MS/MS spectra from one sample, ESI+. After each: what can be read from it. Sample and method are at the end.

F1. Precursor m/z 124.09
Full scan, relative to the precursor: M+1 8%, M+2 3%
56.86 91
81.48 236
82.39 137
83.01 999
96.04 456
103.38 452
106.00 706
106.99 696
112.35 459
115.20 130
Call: Ion formula probably C6H10N3+. The call may need more than this one scan. Elutes at 1714 s. CE 35.

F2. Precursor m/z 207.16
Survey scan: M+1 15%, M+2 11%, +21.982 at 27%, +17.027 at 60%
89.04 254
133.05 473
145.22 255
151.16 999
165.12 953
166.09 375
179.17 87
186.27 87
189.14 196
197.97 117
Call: Ion formula probably C10H23O4+. The call may need more than this one scan. Elutes at 1715 s. CE 35.

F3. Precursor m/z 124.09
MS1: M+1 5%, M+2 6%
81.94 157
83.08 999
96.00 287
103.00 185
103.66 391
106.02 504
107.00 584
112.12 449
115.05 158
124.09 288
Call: Ion formula probably C6H10N3+. The call may need more than this one scan. Elutes at 1716 s. CE 35.

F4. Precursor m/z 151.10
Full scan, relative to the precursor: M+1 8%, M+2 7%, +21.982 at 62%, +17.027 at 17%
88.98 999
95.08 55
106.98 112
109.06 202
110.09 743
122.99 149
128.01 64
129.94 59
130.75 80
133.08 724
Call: Ion formula probably C6H15O4+. The call may need more than this one scan. Elutes at 1717 s. CE 35.

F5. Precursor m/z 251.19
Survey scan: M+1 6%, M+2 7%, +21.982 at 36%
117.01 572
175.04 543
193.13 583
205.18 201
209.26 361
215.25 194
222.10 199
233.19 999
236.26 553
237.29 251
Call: Ion formula probably C12H27O5+. The call may need more than this one scan. Elutes at 1718 s. CE 35.

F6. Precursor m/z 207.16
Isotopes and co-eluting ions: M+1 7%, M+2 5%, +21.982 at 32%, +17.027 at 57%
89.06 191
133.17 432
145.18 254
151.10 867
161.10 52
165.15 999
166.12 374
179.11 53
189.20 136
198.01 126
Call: Ion formula probably C10H23O4+. The call may need more than this one scan. Elutes at 1719 s. CE 35.

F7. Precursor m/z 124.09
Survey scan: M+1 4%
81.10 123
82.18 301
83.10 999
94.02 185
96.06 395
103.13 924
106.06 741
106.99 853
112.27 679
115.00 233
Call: Ion formula probably C6H10N3+. The call may need more than this one scan. Elutes at 1720 s. CE 35.

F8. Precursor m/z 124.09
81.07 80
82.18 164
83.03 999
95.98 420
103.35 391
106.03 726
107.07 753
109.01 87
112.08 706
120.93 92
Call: Ion formula probably C6H10N3+. The call may need more than this one scan. Elutes at 1723 s. CE 35.

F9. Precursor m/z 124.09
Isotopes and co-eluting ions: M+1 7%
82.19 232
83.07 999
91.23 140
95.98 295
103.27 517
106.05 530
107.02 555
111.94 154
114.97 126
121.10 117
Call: Ion formula probably C6H10N3+. The call may need more than this one scan. Elutes at 1725 s. CE 35.

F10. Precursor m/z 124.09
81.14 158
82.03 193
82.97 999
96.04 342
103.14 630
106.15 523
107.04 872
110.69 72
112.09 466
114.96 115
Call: Ion formula probably C6H10N3+. The call may need more than this one scan. Elutes at 1727 s. CE 35.

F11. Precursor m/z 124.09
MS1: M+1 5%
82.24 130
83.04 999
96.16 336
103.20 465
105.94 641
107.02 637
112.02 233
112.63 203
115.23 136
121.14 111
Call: Ion formula probably C6H10N3+. The call may need more than this one scan. Elutes at 1729 s. CE 35.

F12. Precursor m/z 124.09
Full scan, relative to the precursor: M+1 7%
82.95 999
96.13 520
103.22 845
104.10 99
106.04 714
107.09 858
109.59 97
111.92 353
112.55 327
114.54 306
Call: Ion formula probably C6H10N3+. The call may need more than this one scan. Elutes at 1731 s. CE 35.

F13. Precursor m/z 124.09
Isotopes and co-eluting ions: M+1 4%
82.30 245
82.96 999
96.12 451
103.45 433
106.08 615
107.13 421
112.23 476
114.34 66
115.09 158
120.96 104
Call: Ion formula probably C6H10N3+. The call may need more than this one scan. Elutes at 1739 s. CE 35.

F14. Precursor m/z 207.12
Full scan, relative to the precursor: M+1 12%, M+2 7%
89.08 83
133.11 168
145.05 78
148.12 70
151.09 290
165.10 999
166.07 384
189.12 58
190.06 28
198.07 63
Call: Ion formula probably C10H15N4O+. The call may need more than this one scan. Elutes at 1740 s. CE 35.

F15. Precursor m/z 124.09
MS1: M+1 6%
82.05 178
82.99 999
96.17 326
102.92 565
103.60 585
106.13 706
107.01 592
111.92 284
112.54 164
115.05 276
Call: Ion formula probably C6H10N3+. The call may need more than this one scan. Elutes at 1741 s. CE 35.

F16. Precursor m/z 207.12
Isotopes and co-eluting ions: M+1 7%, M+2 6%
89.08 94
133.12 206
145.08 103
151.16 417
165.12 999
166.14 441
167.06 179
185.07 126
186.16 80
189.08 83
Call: Ion formula probably C10H15N4O+. The call may need more than this one scan. Elutes at 1742 s. CE 35.

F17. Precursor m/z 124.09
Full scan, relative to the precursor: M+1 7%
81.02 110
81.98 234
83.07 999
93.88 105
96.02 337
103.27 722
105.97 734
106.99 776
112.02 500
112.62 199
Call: Ion formula probably C6H10N3+. The call may need more than this one scan. Elutes at 1743 s. CE 35.

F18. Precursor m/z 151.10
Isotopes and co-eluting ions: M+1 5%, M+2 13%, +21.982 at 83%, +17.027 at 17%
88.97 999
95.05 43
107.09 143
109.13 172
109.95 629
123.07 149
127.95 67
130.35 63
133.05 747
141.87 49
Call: Ion formula probably C6H15O4+. The call may need more than this one scan. Elutes at 1745 s. CE 35.

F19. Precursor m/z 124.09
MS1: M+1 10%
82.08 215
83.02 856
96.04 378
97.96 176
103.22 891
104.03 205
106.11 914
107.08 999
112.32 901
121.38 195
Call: Ion formula probably C6H10N3+. The call may need more than this one scan. Elutes at 1746 s. CE 35.

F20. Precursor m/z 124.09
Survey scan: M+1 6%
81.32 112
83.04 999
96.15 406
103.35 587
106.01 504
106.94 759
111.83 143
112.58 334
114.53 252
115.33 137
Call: Ion formula probably C6H10N3+. The call may need more than this one scan. Elutes at 1748 s. CE 35.

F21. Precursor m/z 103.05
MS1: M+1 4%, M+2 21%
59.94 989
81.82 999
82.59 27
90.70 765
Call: Ion formula probably C3H7N2O2+. The call may need more than this one scan. Elutes at 1750 s. CE 35.

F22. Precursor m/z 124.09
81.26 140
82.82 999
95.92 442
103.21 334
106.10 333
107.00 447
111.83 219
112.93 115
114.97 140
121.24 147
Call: Ion formula probably C6H10N3+. The call may need more than this one scan. Elutes at 1750 s. CE 35.

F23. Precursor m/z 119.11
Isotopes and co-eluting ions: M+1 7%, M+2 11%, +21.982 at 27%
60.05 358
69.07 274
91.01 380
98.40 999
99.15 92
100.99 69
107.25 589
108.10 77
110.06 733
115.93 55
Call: Ion formula probably C6H15O2+. The call may need more than this one scan. Elutes at 1751 s. CE 35.

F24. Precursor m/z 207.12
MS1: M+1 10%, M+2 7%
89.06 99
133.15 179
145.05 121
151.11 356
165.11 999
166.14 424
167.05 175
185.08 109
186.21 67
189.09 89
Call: Ion formula probably C10H15N4O+. The call may need more than this one scan. Elutes at 1752 s. CE 35.

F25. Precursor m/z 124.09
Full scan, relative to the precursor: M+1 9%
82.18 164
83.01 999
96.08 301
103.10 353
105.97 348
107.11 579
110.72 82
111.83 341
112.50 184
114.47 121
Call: Ion formula probably C6H10N3+. The call may need more than this one scan. Elutes at 1753 s. CE 35.

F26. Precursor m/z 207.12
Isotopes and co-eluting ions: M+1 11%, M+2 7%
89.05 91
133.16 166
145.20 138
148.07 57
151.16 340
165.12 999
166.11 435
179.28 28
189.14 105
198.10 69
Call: Ion formula probably C10H15N4O+. The call may need more than this one scan. Elutes at 1755 s. CE 35.

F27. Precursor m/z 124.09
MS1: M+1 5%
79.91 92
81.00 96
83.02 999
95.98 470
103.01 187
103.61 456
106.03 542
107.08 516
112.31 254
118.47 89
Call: Ion formula probably C6H10N3+. The call may need more than this one scan. Elutes at 1755 s. CE 35.

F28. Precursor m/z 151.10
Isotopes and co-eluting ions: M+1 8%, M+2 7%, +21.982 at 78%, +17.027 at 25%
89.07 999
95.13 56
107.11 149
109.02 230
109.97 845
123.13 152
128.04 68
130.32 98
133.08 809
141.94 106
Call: Ion formula probably C6H15O4+. The call may need more than this one scan. Elutes at 1755 s. CE 35.

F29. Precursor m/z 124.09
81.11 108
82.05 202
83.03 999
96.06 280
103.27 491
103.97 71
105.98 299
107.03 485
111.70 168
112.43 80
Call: Ion formula probably C6H10N3+. The call may need more than this one scan. Elutes at 1757 s. CE 35.

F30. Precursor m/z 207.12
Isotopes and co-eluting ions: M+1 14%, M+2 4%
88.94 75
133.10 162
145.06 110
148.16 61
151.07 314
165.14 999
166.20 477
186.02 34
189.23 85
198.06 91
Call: Ion formula probably C10H15N4O+. The call may need more than this one scan. Elutes at 1758 s. CE 35.

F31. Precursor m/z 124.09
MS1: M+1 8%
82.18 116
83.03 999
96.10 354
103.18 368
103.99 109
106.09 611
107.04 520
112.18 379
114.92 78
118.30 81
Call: Ion formula probably C6H10N3+. The call may need more than this one scan. Elutes at 1760 s. CE 35.

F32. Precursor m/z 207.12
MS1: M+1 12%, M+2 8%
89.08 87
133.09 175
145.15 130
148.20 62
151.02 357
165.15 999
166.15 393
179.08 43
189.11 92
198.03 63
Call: Ion formula probably C10H15N4O+. The call may need more than this one scan. Elutes at 1762 s. CE 35.

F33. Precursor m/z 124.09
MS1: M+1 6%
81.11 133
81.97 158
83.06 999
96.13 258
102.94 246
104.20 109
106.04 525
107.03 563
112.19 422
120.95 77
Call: Ion formula probably C6H10N3+. The call may need more than this one scan. Elutes at 1762 s. CE 35.

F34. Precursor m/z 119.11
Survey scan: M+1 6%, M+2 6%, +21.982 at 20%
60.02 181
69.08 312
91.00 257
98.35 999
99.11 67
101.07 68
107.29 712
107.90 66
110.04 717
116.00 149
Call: Ion formula probably C6H15O2+. The call may need more than this one scan. Elutes at 1763 s. CE 35.

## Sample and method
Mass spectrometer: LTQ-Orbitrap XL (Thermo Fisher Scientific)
This injection: a blank or control run
Dataset: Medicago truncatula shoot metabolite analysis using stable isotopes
